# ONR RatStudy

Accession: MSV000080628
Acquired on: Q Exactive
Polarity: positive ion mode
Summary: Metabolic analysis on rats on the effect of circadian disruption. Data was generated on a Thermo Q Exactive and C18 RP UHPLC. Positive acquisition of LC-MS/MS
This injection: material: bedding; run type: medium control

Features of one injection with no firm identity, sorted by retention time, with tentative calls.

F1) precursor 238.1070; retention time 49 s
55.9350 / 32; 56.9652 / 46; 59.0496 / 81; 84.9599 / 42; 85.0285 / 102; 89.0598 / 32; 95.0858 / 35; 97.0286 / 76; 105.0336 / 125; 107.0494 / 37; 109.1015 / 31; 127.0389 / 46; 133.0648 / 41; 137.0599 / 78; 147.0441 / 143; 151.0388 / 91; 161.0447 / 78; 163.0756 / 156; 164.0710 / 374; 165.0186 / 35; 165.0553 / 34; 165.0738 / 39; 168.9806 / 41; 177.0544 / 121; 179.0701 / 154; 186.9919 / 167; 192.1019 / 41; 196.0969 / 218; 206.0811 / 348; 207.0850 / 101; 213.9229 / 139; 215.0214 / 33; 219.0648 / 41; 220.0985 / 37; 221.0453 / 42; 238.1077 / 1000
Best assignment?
Tentatively Ethopabate, CCOc1cc(NC(C)=O)ccc1C(=O)OC or a related isomer (C12H15NO4, [M+H]+).
Peak formulas, by exact mass: m/z 59.0496 C3H7O+ loss of C9H9NO3; m/z 85.0285 C4H5O2+ loss of C8H11NO2; m/z 89.0598 C4H9O2+ loss of C8H7NO2; m/z 95.0858 C7H11+ loss of C5H5NO4; m/z 97.0286 C5H5O2+ loss of C7H11NO2; m/z 105.0336 C7H5O+ loss of C5H11NO3; m/z 107.0494 C7H7O+ loss of C5H9NO3; m/z 109.1015 C8H13+ loss of C4H3NO4; m/z 127.0389 C6H7O3+ loss of C6H9NO; m/z 133.0648 C9H9O+ loss of C3H7NO3; m/z 137.0599 C8H9O2+ loss of C4H7NO2; m/z 147.0441 C9H7O2+ loss of C3H9NO2; m/z 151.0388 C8H7O3+ loss of C4H9NO; m/z 163.0756 C10H11O2+ loss of C2H5NO2; m/z 164.0710 C9H10NO2+ loss of C3H6O2; m/z 165.0186 C8H5O4+ loss of C4H11N; m/z 165.0553 C9H9O3+ loss of C3H7NO; m/z 177.0544 C10H9O3+ loss of C2H7NO; m/z 179.0701 C10H11O3+ loss of C2H5NO; m/z 192.1019 C11H14NO2+ loss of CH2O2; m/z 196.0969 C10H14NO3+ loss of C2H2O; m/z 206.0811 C11H12NO3+ loss of CH4O; m/z 238.1077 C12H16NO4+ precursor
Ranked candidates for C12H15NO4 [M+H]+: Ethopabate, CCOc1cc(NC(C)=O)ccc1C(=O)OC, p=0.25; other, p=0.75

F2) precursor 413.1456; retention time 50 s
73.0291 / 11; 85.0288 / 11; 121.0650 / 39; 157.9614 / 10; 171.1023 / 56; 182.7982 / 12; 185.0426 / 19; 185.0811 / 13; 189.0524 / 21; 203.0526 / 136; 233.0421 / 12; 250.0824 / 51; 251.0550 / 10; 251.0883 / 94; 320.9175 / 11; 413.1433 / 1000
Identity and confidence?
Fragments with one fitting formula: 171.1023 C9H15O3+, 85.0288 C4H5O2+, 73.0291 C3H5O2+.

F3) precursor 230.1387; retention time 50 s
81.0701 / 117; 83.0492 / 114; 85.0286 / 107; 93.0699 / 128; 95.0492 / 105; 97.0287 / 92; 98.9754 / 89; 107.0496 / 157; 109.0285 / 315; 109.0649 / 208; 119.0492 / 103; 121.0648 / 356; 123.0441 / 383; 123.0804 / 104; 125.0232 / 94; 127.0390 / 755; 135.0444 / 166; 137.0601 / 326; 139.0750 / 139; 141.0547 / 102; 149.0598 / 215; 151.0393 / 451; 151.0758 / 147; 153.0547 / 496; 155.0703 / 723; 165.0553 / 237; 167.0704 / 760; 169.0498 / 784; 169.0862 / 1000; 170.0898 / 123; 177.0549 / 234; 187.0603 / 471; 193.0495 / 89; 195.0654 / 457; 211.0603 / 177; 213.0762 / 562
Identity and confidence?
Likely formula C11H16O4 ([M+NH4]+, ion C11H20NO4+).
Peak formulas, by exact mass: m/z 81.0701 C6H9+ loss of C5H11NO4; m/z 83.0492 C5H7O+ loss of C6H13NO3; m/z 85.0286 C4H5O2+ loss of C7H15NO2; m/z 93.0699 C7H9+ loss of C4H11NO4; m/z 95.0492 C6H7O+ loss of C5H13NO3; m/z 97.0287 C5H5O2+ loss of C6H15NO2; m/z 107.0496 C7H7O+ loss of C4H13NO3; m/z 109.0285 C6H5O2+ loss of C5H15NO2; m/z 109.0649 C7H9O+ loss of C4H11NO3; m/z 119.0492 C8H7O+ loss of C3H13NO3; m/z 121.0648 C8H9O+ loss of C3H11NO3; m/z 123.0441 C7H7O2+ loss of C4H13NO2; m/z 123.0804 C8H11O+ loss of C3H9NO3; m/z 125.0232 C6H5O3+ loss of C5H15NO; m/z 127.0390 C6H7O3+ loss of C5H13NO; m/z 135.0444 C8H7O2+ loss of C3H13NO2; m/z 137.0601 C8H9O2+ loss of C3H11NO2; m/z 139.0750 C8H11O2+ loss of C3H9NO2; m/z 141.0547 C7H9O3+ loss of C4H11NO; m/z 149.0598 C9H9O2+ loss of C2H11NO2; m/z 151.0758 C9H11O2+ loss of C2H9NO2; m/z 153.0547 C8H9O3+ loss of C3H11NO; m/z 155.0703 C8H11O3+ loss of C3H9NO; m/z 167.0704 C9H11O3+ loss of C2H9NO; m/z 169.0862 C9H13O3+ loss of C2H7NO

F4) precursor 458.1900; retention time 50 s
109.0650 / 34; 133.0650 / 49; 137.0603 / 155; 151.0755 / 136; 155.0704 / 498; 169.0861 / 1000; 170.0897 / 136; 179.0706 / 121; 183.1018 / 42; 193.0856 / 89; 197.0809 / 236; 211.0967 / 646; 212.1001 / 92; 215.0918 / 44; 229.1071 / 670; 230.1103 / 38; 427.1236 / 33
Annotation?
Tentative composition C17H32NO13+.
Peak formulas, by exact mass: m/z 133.0650 C9H9O+; m/z 137.0603 C8H9O2+; m/z 151.0755 C9H11O2+; m/z 155.0704 C8H11O3+; m/z 169.0861 C9H13O3+; m/z 179.0706 C10H11O3+; m/z 183.1018 C10H15O3+; m/z 193.0856 C11H13O3+; m/z 197.0809 C10H13O4+; m/z 211.0967 C11H15O4+; m/z 215.0918 C10H15O5+; m/z 229.1071 C11H17O5+

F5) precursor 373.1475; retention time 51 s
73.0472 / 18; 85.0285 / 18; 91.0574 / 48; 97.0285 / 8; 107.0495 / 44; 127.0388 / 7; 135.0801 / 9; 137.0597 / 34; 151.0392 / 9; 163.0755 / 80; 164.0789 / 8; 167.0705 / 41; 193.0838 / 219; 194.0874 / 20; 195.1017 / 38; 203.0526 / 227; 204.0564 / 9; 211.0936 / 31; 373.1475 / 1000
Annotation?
Tentative composition C15H26NaO9+.
Peak formulas, by exact mass: m/z 85.0285 C4H5O2+; m/z 107.0495 C7H7O+; m/z 135.0801 C9H11O+; m/z 137.0597 C8H9O2+; m/z 163.0755 C10H11O2+; m/z 167.0705 C9H11O3+; m/z 193.0838 C9H14NaO3+ loss of C6H12O6; m/z 195.1017 C11H15O3+ loss of C4H11NaO6; m/z 203.0526 C6H12NaO6+ loss of C9H14O3; m/z 211.0936 C9H16NaO4+ loss of C6H10O5; m/z 373.1475 C15H26NaO9+ precursor

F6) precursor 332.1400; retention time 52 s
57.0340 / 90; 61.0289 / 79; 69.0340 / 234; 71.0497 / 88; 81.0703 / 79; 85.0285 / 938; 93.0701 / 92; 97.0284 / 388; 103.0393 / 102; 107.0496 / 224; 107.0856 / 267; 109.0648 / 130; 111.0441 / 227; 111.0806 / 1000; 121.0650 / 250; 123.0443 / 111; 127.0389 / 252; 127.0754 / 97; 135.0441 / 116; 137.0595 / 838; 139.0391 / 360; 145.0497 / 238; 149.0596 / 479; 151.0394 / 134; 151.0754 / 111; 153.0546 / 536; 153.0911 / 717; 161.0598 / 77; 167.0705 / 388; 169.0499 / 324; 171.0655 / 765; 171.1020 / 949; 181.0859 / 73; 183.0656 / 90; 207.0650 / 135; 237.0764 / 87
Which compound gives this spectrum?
Fragments with one fitting formula: 107.0856 C8H11+, 107.0496 C7H7O+, 103.0393 C4H7O3+, 93.0701 C7H9+, 85.0285 C4H5O2+, 81.0703 C6H9+, 71.0497 C4H7O+, 69.0340 C4H5O+, 61.0289 C2H5O2+, 57.0340 C3H5O+.

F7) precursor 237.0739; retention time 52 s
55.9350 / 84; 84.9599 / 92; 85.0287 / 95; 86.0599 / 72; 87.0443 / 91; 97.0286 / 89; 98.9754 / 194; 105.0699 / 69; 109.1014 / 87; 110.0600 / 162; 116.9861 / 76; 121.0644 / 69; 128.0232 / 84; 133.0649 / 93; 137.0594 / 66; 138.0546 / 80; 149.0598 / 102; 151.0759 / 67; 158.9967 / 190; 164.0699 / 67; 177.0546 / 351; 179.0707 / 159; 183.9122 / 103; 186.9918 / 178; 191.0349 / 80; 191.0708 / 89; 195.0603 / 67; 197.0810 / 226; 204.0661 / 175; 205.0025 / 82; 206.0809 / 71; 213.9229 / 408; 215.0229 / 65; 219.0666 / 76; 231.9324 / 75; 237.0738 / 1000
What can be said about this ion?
Composition C10H14NaO5+; not identified further. This ion alone may not settle the call.

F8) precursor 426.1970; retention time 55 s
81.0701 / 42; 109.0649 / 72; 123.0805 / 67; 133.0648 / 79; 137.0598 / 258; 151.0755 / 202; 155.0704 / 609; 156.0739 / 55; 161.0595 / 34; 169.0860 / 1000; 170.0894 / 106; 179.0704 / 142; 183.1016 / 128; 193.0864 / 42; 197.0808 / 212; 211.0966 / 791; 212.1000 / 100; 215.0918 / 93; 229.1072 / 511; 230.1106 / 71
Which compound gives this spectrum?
Likely formula C17H28O11 ([M+NH4]+, ion C17H32NO11+).
Peak formulas, by exact mass: m/z 81.0701 C6H9+; m/z 109.0649 C7H9O+; m/z 123.0805 C8H11O+; m/z 133.0648 C9H9O+; m/z 137.0598 C8H9O2+; m/z 151.0755 C9H11O2+; m/z 155.0704 C8H11O3+; m/z 169.0860 C9H13O3+; m/z 179.0704 C10H11O3+; m/z 183.1016 C10H15O3+; m/z 193.0864 C11H13O3+; m/z 197.0808 C10H13O4+; m/z 211.0966 C11H15O4+; m/z 215.0918 C10H15O5+; m/z 229.1072 C11H17O5+ loss of C6H15NO6

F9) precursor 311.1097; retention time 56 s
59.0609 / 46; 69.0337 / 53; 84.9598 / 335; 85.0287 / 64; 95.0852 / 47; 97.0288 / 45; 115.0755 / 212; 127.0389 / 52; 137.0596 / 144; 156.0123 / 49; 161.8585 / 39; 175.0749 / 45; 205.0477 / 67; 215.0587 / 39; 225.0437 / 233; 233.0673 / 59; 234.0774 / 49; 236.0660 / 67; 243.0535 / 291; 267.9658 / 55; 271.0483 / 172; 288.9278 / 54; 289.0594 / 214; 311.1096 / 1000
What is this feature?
Fragments with one fitting formula: 97.0288 C5H5O2+, 95.0852 C7H11+, 85.0287 C4H5O2+, 69.0337 C4H5O+, 59.0609 C2H7N2+.

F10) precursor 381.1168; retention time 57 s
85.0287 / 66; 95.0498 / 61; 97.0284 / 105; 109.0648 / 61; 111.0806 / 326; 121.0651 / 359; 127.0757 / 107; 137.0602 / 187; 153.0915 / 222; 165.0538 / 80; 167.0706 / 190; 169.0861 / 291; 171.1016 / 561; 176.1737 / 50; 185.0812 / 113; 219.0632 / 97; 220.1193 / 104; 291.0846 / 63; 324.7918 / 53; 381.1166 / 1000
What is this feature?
Tentative composition C16H22NaO9+.
Peak formulas, by exact mass: m/z 85.0287 C4H5O2+; m/z 95.0498 C6H7O+; m/z 97.0284 C5H5O2+; m/z 109.0648 C7H9O+; m/z 111.0806 C7H11O+; m/z 121.0651 C8H9O+; m/z 127.0757 C7H11O2+; m/z 137.0602 C8H9O2+; m/z 153.0915 C9H13O2+; m/z 165.0538 C9H9O3+; m/z 167.0706 C9H11O3+; m/z 169.0861 C9H13O3+; m/z 171.1016 C9H15O3+; m/z 185.0812 C9H13O4+ loss of C7H9NaO5; m/z 219.0632 C10H12NaO4+ loss of C6H10O5; m/z 291.0846 C13H16NaO6+ loss of C3H6O3; m/z 381.1166 C16H22NaO9+ precursor

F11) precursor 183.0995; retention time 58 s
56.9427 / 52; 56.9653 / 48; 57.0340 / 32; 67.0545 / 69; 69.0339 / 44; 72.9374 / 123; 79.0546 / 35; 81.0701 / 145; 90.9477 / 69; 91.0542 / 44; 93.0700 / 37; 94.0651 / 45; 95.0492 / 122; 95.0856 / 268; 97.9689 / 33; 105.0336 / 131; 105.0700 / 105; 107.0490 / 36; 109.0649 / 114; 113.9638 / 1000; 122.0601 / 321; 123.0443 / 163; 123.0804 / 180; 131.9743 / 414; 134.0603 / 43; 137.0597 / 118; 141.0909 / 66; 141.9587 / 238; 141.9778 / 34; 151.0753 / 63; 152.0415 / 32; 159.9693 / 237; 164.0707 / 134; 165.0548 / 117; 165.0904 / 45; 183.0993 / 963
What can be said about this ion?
Tentative composition C6H11N6O+. This spectrum alone may not be enough to confirm it. Some main peaks are unassigned, so the spectrum may be mixed.

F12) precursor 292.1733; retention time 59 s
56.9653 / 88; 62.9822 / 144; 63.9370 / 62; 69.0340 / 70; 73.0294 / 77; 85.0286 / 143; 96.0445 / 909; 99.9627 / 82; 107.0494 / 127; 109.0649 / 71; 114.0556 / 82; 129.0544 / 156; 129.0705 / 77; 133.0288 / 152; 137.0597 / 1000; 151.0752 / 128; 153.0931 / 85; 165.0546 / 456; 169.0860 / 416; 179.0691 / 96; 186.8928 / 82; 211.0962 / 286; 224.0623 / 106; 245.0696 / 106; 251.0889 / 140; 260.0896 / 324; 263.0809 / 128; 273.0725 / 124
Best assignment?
Tentative composition C12H23N5NaO2+. This ion alone may not settle the call.
Peak formulas, by exact mass: m/z 69.0340 C4H5O+; m/z 73.0294 C3H5O2+; m/z 85.0286 C4H5O2+; m/z 96.0445 C5H6NO+ loss of C7H17N4NaO; m/z 107.0494 C7H7O+ loss of C5H16N5NaO; m/z 109.0649 C7H9O+ loss of C5H14N5NaO; m/z 114.0556 C5H8NO2+ loss of C7H15N4Na; m/z 129.0544 C7H8NNa+•; m/z 133.0288 C8H5O2+ loss of C4H18N5Na; m/z 137.0597 C8H9O2+ loss of C4H14N5Na; m/z 151.0752 C9H11O2+ loss of C3H12N5Na

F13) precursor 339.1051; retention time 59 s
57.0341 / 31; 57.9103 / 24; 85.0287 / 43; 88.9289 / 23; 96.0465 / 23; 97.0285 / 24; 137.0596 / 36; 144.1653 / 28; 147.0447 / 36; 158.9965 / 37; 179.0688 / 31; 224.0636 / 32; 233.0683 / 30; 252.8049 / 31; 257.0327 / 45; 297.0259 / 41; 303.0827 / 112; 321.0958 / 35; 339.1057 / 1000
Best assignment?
Tentative composition C14H20NaO8+.
Peak formulas, by exact mass: m/z 57.0341 C3H5O+; m/z 85.0287 C4H5O2+; m/z 97.0285 C5H5O2+; m/z 137.0596 C8H9O2+; m/z 147.0447 C9H7O2+ loss of C5H13NaO6; m/z 179.0688 C8H12NaO3+ loss of C6H8O5; m/z 321.0958 C14H18NaO7+ loss of H2O; m/z 339.1057 C14H20NaO8+ precursor

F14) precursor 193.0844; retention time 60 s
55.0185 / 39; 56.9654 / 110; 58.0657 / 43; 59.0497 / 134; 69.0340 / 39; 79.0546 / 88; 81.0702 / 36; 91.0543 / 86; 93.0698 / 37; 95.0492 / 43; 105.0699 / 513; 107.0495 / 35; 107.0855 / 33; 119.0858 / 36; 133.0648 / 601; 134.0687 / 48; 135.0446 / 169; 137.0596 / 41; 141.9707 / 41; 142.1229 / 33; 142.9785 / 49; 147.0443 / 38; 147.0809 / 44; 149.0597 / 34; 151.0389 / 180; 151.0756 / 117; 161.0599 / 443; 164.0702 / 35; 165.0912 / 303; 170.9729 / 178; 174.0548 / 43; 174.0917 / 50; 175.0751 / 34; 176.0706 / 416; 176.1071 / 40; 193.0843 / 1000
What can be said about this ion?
Fragments with one fitting formula: 119.0858 C9H11+, 107.0855 C8H11+, 107.0495 C7H7O+, 105.0699 C8H9+, 93.0698 C7H9+, 91.0543 C7H7+, 81.0702 C6H9+, 79.0546 C6H7+, 69.0340 C4H5O+, 59.0497 C3H7O+, 58.0657 C3H8N+, 55.0185 C3H3O+.

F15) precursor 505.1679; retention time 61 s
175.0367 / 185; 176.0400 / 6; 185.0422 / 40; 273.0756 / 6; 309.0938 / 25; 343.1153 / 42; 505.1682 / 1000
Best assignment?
Likely formula C23H30O11 ([M+Na]+, ion C23H30NaO11+).
Peak formulas, by exact mass: m/z 175.0367 C8H8NaO3+; m/z 185.0422 C6H10NaO5+; m/z 309.0938 C13H18NaO7+ loss of C10H12O4; m/z 343.1153 C17H20NaO6+ loss of C6H10O5; m/z 505.1682 C23H30NaO11+ precursor
Ranked candidates for C23H30O11 [M+Na]+: COc1cc(C(CO)C(O)c2ccc(OC3OC(CO)C(O)C(O)C3O)c(OC)c2)ccc1O, p=0.15; other, p=0.85

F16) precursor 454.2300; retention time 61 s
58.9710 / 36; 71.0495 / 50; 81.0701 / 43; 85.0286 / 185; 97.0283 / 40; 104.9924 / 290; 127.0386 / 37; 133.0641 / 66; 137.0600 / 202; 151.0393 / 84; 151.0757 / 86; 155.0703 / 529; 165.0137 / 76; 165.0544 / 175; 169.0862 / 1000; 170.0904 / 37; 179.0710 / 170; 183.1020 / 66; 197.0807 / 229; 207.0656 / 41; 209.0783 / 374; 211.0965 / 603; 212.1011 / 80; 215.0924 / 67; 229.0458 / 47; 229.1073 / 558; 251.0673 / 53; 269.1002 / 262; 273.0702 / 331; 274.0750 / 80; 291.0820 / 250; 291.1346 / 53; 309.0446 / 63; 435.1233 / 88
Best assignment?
Tentative composition C19H36NO11+.
Peak formulas, by exact mass: m/z 71.0495 C4H7O+; m/z 81.0701 C6H9+; m/z 85.0286 C4H5O2+; m/z 133.0641 C9H9O+; m/z 137.0600 C8H9O2+; m/z 151.0393 C8H7O3+; m/z 151.0757 C9H11O2+; m/z 155.0703 C8H11O3+; m/z 165.0544 C9H9O3+; m/z 169.0862 C9H13O3+; m/z 179.0710 C10H11O3+; m/z 183.1020 C10H15O3+; m/z 197.0807 C10H13O4+; m/z 207.0656 C11H11O4+; m/z 211.0965 C11H15O4+; m/z 215.0924 C10H15O5+; m/z 229.1073 C11H17O5+
